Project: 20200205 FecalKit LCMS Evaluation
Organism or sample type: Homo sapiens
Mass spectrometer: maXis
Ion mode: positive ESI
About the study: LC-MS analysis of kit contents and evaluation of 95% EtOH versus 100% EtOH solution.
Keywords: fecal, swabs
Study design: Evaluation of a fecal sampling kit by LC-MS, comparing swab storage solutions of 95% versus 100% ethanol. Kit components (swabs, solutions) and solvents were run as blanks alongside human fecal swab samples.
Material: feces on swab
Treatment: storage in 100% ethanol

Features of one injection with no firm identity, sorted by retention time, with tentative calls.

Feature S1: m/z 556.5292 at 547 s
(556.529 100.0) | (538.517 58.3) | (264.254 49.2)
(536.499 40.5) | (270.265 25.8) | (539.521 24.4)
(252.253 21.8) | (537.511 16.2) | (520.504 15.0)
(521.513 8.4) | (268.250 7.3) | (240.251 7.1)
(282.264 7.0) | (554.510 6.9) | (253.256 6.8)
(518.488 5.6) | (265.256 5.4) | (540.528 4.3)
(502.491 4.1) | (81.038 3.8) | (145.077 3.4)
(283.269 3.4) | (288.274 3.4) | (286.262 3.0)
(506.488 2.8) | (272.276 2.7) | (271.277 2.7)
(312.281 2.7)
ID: Neutral losses: H2O to 538.517, 2 H2O to 520.504.

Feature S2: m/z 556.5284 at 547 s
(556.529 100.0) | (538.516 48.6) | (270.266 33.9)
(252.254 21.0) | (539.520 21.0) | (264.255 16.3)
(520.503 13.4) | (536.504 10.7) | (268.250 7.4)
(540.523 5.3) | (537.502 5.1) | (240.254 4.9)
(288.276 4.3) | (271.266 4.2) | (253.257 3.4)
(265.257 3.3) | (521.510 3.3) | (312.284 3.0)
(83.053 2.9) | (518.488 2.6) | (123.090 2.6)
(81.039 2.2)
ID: Neutral losses: H2O to 538.516, 2 H2O to 520.503.

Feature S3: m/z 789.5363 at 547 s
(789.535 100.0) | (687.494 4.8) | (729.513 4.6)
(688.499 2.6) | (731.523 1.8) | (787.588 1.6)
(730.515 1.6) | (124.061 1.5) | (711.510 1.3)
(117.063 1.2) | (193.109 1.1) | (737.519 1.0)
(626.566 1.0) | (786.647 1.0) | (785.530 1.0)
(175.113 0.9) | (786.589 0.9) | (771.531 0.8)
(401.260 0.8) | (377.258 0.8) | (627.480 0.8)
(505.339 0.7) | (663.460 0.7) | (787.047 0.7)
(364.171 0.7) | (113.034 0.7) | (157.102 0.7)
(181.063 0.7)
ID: Neutral losses: C2H4O2 to 729.513, C6H10O5 to 627.480. Small ions: 157.102 C12H13+.
